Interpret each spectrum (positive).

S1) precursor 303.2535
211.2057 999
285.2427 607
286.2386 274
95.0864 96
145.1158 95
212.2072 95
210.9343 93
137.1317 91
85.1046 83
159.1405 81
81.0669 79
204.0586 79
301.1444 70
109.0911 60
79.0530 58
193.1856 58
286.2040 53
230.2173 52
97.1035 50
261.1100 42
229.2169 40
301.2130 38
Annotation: Mass differences fit H2O to 285.2427. Tentatively the lipid MG 14:0 (C17H34O4, [M+H]+). Elutes at 394 s.

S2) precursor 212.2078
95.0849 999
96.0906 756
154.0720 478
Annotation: Tentative composition C14H27O+. What was isolated is the M+1 isotope of that ion. Elutes at 422 s.

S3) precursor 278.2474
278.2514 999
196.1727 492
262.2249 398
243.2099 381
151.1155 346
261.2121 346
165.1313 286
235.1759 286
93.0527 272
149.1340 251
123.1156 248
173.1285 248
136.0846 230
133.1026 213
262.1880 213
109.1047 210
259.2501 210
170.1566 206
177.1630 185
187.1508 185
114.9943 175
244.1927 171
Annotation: Mass differences fit H2O + NH3 to 243.2099. Small ions: 149.1340 C11H17+. Elutes at 390 s.

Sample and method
Species: Staphylococcus haemolyticus
Acquired on: maXis
Extract: methanol
Material: bacterial culture supernatant extract
Setting: healthy human skin isolate
Medium: Tryptic Soy Broth
Project: Staphylococcus healthy skin isolates
